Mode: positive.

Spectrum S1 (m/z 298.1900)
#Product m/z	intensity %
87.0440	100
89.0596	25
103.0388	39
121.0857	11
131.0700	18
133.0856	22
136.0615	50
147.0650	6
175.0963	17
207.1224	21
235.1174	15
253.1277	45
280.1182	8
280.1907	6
By mass alone: 89.0596 C4H9O2+, 87.0440 C4H7O2+. Often a marker: 89.0596 (polyethylene glycol unit); isomers are possible. It comes off at 2.4 min.

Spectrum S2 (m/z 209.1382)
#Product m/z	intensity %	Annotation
89.0596	61	C4H9O2+
103.0752	100	C5H11O2+
107.0853	1
109.0647	2
121.0857	3
133.0857	21
147.1013	6	C7H15O3+ loss of C2H6O2
149.0961	2
151.0752	2
163.0748	2
165.1127	2
177.1123	1
191.0333	5
209.1387	10	C9H21O5+ precursor
Likely COCCOCCOCCOCCO (C9H20O5, [M+H]+). Class: Organooxygen compounds. It comes off at 2.7 min.
Structure candidates for C9H20O5 [M+H]+, most likely first: COCCOCCOCCOCCO (0.82); none of these (0.18)

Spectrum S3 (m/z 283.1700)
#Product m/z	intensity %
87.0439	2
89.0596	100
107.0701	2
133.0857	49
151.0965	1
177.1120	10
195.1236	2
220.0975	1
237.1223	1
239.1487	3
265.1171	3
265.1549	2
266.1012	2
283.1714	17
By mass alone: 89.0596 C4H9O2+. Often a marker: 89.0596 (polyethylene glycol unit); isomers are possible. It comes off at 2.6 min.

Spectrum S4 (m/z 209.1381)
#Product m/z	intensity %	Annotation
87.0439	2
89.0596	84	C4H9O2+
103.0751	100	C5H11O2+
107.0700	2
109.0646	2
121.0855	2
133.0856	29
147.1013	6	C7H15O3+ loss of C2H6O2
149.0959	2
151.0975	3
163.0748	2
165.1125	2
191.0360	3
209.1394	10	C9H21O5+ precursor
Likely COCCOCCOCCOCCO (C9H20O5, [M+H]+). Class: Organooxygen compounds. It comes off at 2.5 min.
Structure candidates for C9H20O5 [M+H]+, most likely first: COCCOCCOCCOCCO (0.82); none of these (0.18)

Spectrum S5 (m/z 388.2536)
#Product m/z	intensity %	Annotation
87.0439	25	C4H7O2+
89.0595	100	C4H9O2+
103.0387	6	C4H7O3+
131.0701	8	C6H11O3+
133.0856	69
177.1118	21	C8H17O4+
289.1058	9
307.1163	9
317.1007	6
335.1116	12
335.1482	4
353.1223	12
371.1328	4
371.2277	25	C16H35O9+ loss of NH3
Tentatively Octaethylene glycol, OCCOCCOCCOCCOCCOCCOCCOCCO (C16H34O9, [M+NH4]+). Class: Organooxygen compounds. It comes off at 3.1 min.
Structure candidates for C16H34O9 [M+NH4]+, most likely first: Octaethylene glycol, OCCOCCOCCOCCOCCOCCOCCOCCO (0.69); none of these (0.31)

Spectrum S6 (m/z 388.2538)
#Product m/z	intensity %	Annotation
87.0439	11	C4H7O2+
89.0596	100	C4H9O2+
133.0857	70
177.1120	21	C8H17O4+
271.0963	7
289.1066	13
307.0807	7
307.1170	11
317.1014	11
335.1121	19
353.0855	8
353.1232	20
371.1337	8
371.2270	28	C16H35O9+ loss of NH3
Likely Octaethylene glycol, OCCOCCOCCOCCOCCOCCOCCOCCO (C16H34O9, [M+NH4]+). It comes off at 2.6 min.
Structure candidates for C16H34O9 [M+NH4]+, most likely first: Octaethylene glycol, OCCOCCOCCOCCOCCOCCOCCOCCO (0.83); none of these (0.17)

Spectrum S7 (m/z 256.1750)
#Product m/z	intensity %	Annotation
87.0440	2
89.0596	100	C4H9O2+
107.0700	2
133.0856	67
151.0962	6	C6H15O4+
177.1118	11	C8H17O4+ loss of C2H9NO2
195.1224	4	C8H19O5+ loss of C2H7NO
196.1324	2
220.0959	2
238.0696	2
238.1059	3
238.1788	2
239.0965	2
239.1485	75	C10H23O6+ loss of NH3
Tentatively pentaethylene glycol, OCCOCCOCCOCCOCCO (C10H22O6, [M+NH4]+). Class: Organooxygen compounds. It comes off at 2.5 min.
Structure candidates for C10H22O6 [M+NH4]+, most likely first: pentaethylene glycol, OCCOCCOCCOCCOCCO (0.51); none of these (0.49)

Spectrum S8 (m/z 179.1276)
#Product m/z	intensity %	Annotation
89.0596	100	C4H9O2+ loss of C4H10O2
91.0751	4
103.0751	12	C5H11O2+ loss of C3H8O2
105.0697	4
107.0701	2
109.0646	2
117.0907	72	C6H13O2+ loss of C2H6O2
119.0853	3
133.0645	3
133.0856	14
133.1006	4
151.0751	2
161.0958	2
179.1258	12	C8H19O4+ precursor
Tentatively 2-[2-(2-Ethoxyethoxy)ethoxy]ethanol, CCOCCOCCOCCO or a related isomer (C8H18O4, [M+H]+). Class: Organooxygen compounds. It comes off at 2.8 min.
Structure candidates for C8H18O4 [M+H]+, most likely first: 2-[2-(2-Ethoxyethoxy)ethoxy]ethanol, CCOCCOCCOCCO (0.28); none of these (0.72)

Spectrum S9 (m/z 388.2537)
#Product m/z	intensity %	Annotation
87.0440	16	C4H7O2+
89.0596	100	C4H9O2+
131.0701	7	C6H11O3+
133.0857	69
177.1118	22	C8H17O4+
289.1058	9
307.0799	5
307.1165	11
317.1006	7
335.1114	16
353.0848	7
353.1224	18
371.1331	6
371.2272	24	C16H35O9+ loss of NH3
Likely Octaethylene glycol, OCCOCCOCCOCCOCCOCCOCCOCCO (C16H34O9, [M+NH4]+). Class: Organooxygen compounds. It comes off at 2.7 min.
Structure candidates for C16H34O9 [M+NH4]+, most likely first: Octaethylene glycol, OCCOCCOCCOCCOCCOCCOCCOCCO (0.86); none of these (0.14)

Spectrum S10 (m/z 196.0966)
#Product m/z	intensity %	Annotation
89.0596	32	C4H9O2+
103.0751	12	C5H11O2+ loss of C5H3NO
117.0907	42
133.0856	18
146.0597	8	C9H8NO+ loss of CH6O2
150.0907	5	C9H12NO+ loss of CH2O2
154.0857	6	C8H12NO2+ loss of C2H2O
164.0702	6	C9H10NO2+ loss of CH4O
168.1015	3	C9H14NO2+ loss of CO
178.0495	3
178.0858	38	C10H12NO2+ loss of H2O
178.1205	4
179.1274	24
196.0963	100	C10H14NO3+ precursor
C10H14NO3+; most likely C10H13NO3 as [M+H]+. No structure assigned. It comes off at 2.7 min.

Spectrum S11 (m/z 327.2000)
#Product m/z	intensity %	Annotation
87.0439	3
89.0596	100	C4H9O2+
133.0856	59
175.0746	2
177.1119	11	C8H17O4+
217.0852	3
263.0889	4
291.0872	3
291.1268	3
292.1185	3
309.1002	4
309.1422	5
310.1286	5
327.1992	13	C14H31O8+ precursor
Likely heptaethylene glycol, OCCOCCOCCOCCOCCOCCOCCO or a close isomer (C14H30O8, [M+H]+). It comes off at 2.9 min.
Structure candidates for C14H30O8 [M+H]+, most likely first: heptaethylene glycol, OCCOCCOCCOCCOCCOCCOCCO (0.14); none of these (0.86)

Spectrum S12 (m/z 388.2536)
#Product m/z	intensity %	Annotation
87.0439	19	C4H7O2+
89.0596	100	C4H9O2+
131.0699	6	C6H11O3+
133.0856	68
177.1117	19	C8H17O4+
261.1111	6
289.1057	10
307.1164	11
317.1003	8
335.1113	17
353.0846	7
353.1220	15
371.1365	7
371.2271	26	C16H35O9+ loss of NH3
Likely Octaethylene glycol, OCCOCCOCCOCCOCCOCCOCCOCCO (C16H34O9, [M+NH4]+). Class: Organooxygen compounds. It comes off at 2.8 min.
Structure candidates for C16H34O9 [M+NH4]+, most likely first: Octaethylene glycol, OCCOCCOCCOCCOCCOCCOCCOCCO (0.85); none of these (0.15)

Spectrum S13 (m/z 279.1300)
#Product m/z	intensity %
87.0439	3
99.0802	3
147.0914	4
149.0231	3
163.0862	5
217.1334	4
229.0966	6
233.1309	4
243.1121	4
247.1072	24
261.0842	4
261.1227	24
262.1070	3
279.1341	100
By mass alone: 99.0802 C6H11O+, 87.0439 C4H7O2+. It comes off at 2.6 min.

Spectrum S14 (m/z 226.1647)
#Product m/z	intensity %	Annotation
89.0596	52	C4H9O2+
103.0752	100	C5H11O2+
121.0856	4
133.0856	33
147.1013	13	C7H15O3+ loss of C2H9NO2
165.1118	4	C7H17O4+ loss of C2H7NO
166.0847	1
166.1223	2
177.1119	4	C8H17O4+ loss of CH7NO
180.0647	2
180.1008	2
208.0599	6
208.0957	5
209.1380	63	C9H21O5+ loss of NH3
Likely COCCOCCOCCOCCO (C9H20O5, [M+NH4]+). Class: Organooxygen compounds. It comes off at 2.5 min.
Structure candidates for C9H20O5 [M+NH4]+, most likely first: COCCOCCOCCOCCO (0.71); none of these (0.29)

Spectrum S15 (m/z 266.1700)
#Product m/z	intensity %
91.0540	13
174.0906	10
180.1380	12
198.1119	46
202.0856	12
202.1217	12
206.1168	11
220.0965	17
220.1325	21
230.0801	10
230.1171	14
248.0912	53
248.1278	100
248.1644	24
By mass alone: 91.0540 C7H7+. It comes off at 2.5 min.

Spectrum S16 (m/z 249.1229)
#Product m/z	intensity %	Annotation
81.0699	1	C6H9+
99.0439	3	C5H7O2+
111.0802	3	C7H11O+
127.0751	17	C7H11O2+
171.0582	2
188.0929	1
189.1032	2
203.1189	5
216.0890	2
231.0721	3
231.1125	35	C13H15N2O2+ loss of H2O
231.1464	2
232.0961	1
249.1230	100	C13H17N2O3+ precursor
The ion is C13H17N2O3+. A better scan would help confirm this. It comes off at 2.7 min.

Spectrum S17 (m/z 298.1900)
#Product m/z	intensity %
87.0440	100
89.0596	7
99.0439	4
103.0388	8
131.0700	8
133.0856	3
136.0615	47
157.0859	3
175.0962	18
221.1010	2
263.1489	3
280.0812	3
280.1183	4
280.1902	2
By mass alone: 89.0596 C4H9O2+, 87.0440 C4H7O2+. It comes off at 2.5 min.

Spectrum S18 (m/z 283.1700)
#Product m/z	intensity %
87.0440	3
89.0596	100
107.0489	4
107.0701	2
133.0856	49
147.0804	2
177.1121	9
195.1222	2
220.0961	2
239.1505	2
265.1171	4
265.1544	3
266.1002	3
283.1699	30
By mass alone: 89.0596 C4H9O2+. Often a marker: 89.0596 (polyethylene glycol unit); isomers are possible. It comes off at 2.4 min.

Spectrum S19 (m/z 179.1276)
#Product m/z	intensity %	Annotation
89.0596	100	C4H9O2+ loss of C4H10O2
91.0752	4
103.0752	18	C5H11O2+ loss of C3H8O2
105.0697	7
117.0908	71	C6H13O2+ loss of C2H6O2
119.0853	5
133.0646	4
133.0855	15
133.1009	6
137.0958	4
151.0749	3
161.0957	4
162.0547	5
179.1255	15	C8H19O4+ precursor
Tentatively 2-[2-(2-Ethoxyethoxy)ethoxy]ethanol, CCOCCOCCOCCO or a related isomer (C8H18O4, [M+H]+). Class: Organooxygen compounds. It comes off at 2.7 min.
Structure candidates for C8H18O4 [M+H]+, most likely first: 2-[2-(2-Ethoxyethoxy)ethoxy]ethanol, CCOCCOCCOCCO (0.28); none of these (0.72)

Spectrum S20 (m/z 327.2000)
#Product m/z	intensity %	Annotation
87.0439	3
89.0595	100	C4H9O2+
133.0856	56
177.1117	11	C8H17O4+
217.0849	2
239.1485	2
263.0882	2
283.1766	2
291.1231	2
292.1180	2
309.1017	3
309.1417	3
310.1266	4
327.1988	11	C14H31O8+ precursor
Tentatively heptaethylene glycol, OCCOCCOCCOCCOCCOCCOCCO or a related isomer (C14H30O8, [M+H]+). It comes off at 3.0 min.
Structure candidates for C14H30O8 [M+H]+, most likely first: heptaethylene glycol, OCCOCCOCCOCCOCCOCCOCCO (0.14); none of these (0.86)

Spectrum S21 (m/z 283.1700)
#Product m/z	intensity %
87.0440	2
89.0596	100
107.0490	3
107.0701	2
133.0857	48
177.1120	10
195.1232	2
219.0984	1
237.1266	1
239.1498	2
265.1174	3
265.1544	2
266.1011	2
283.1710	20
By mass alone: 89.0596 C4H9O2+. Often a marker: 89.0596 (polyethylene glycol unit); isomers are possible. It comes off at 2.5 min.

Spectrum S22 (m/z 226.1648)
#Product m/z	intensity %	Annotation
89.0596	49	C4H9O2+
103.0752	100	C5H11O2+
121.0857	4
133.0856	31
147.1013	14	C7H15O3+ loss of C2H9NO2
165.1119	4	C7H17O4+ loss of C2H7NO
166.0851	1
166.1223	3
177.1118	4
180.1004	2
184.1328	2
208.0602	5
208.0957	5
209.1380	60	C9H21O5+ loss of NH3
Likely COCCOCCOCCOCCO (C9H20O5, [M+NH4]+). Class: Organooxygen compounds. It comes off at 2.6 min.
Structure candidates for C9H20O5 [M+NH4]+, most likely first: COCCOCCOCCOCCO (0.71); none of these (0.29)

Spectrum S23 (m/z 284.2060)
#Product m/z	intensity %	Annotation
87.0439	22	C4H7O2+
89.0595	15	C4H9O2+
99.0438	8	C5H7O2+
103.0387	100	C4H7O3+
103.0750	33	C5H11O2+
107.0700	4
119.0700	16	C5H11O3+
133.0855	10
147.0648	16	C6H11O4+
163.0961	6
191.0908	11
221.1015	47
239.1484	17	C10H23O6+ loss of C2H7N
267.1066	9
Tentative composition C12H30NO6+. It comes off at 2.4 min.

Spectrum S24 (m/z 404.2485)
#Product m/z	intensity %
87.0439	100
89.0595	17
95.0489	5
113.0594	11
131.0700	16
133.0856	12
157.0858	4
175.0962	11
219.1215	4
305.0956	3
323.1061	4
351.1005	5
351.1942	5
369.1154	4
By mass alone: 131.0700 C6H11O3+, 113.0594 C6H9O2+, 89.0595 C4H9O2+, 87.0439 C4H7O2+. Often a marker: 89.0595 (polyethylene glycol unit); isomers are possible. It comes off at 3.1 min.

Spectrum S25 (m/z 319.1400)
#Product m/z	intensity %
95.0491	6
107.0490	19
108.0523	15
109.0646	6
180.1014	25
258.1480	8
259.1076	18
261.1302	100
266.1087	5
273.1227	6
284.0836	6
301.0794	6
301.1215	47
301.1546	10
By mass alone: 109.0646 C7H9O+, 107.0490 C7H7O+, 95.0491 C6H7O+. It comes off at 2.4 min.

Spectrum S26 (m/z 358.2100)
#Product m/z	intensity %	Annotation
87.0439	33	C4H7O2+
89.0595	65	C4H9O2+
103.0387	100	C4H7O3+
131.0700	13	C6H11O3+
133.0856	52
147.0648	13	C6H11O4+
175.0962	9	C8H15O4+
177.1118	12	C8H17O4+
191.0909	5	C8H15O5+
207.1221	7	C9H19O5+
235.1168	7
323.1118	5
341.1801	25	C15H25N4O5+ loss of NH3
358.2063	9	C15H28N5O5+ precursor
Tentatively CC(C)CC(NC(=O)C1OC1C(=O)O)C(=O)NCCCCNC(=N)N or a related isomer (C15H27N5O5, [M+H]+). A better scan would help confirm this. It comes off at 3.0 min.
Structure candidates for C15H27N5O5 [M+H]+, most likely first: CC(C)CC(NC(=O)C1OC1C(=O)O)C(=O)NCCCCNC(=N)N (0.11); none of these (0.89)

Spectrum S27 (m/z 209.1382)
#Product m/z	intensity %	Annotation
89.0596	63	C4H9O2+
93.0697	5	C7H9+
103.0752	100	C5H11O2+
107.0852	6	C8H11+
109.0646	8	C7H9O+
133.0857	20
135.0803	6
147.1012	6	C7H15O3+ loss of C2H6O2
149.0597	5
149.0960	8
151.0752	9
163.0748	8
164.1067	5
191.0334	21
Likely COCCOCCOCCOCCO (C9H20O5, [M+H]+). Class: Organooxygen compounds. It comes off at 2.8 min.
Structure candidates for C9H20O5 [M+H]+, most likely first: COCCOCCOCCOCCO (0.77); none of these (0.23)

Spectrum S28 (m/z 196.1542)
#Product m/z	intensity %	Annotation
89.0596	69	C4H9O2+
91.0752	6	C4H11O2+
103.0752	14	C5H11O2+ loss of C3H11NO2
117.0908	100	C6H13O2+ loss of C2H9NO2
133.0857	38
136.0391	3
136.0753	3
150.0907	5
154.0858	5
164.0339	4
178.0489	3
178.0856	15
178.1210	4
179.1275	56	C8H19O4+ loss of NH3
Likely 2-[2-(2-Ethoxyethoxy)ethoxy]ethanol, CCOCCOCCOCCO (C8H18O4, [M+NH4]+). Class: Organooxygen compounds. It comes off at 2.7 min.
Structure candidates for C8H18O4 [M+NH4]+, most likely first: 2-[2-(2-Ethoxyethoxy)ethoxy]ethanol, CCOCCOCCOCCO (0.72); none of these (0.28)

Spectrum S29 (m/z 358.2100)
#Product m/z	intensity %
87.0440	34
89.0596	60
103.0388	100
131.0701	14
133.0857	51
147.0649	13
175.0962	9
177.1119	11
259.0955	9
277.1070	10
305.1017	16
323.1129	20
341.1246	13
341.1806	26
By mass alone: 147.0649 C6H11O4+, 131.0701 C6H11O3+, 103.0388 C4H7O3+, 89.0596 C4H9O2+, 87.0440 C4H7O2+. Often a marker: 89.0596 (polyethylene glycol unit); isomers are possible. It comes off at 2.4 min.
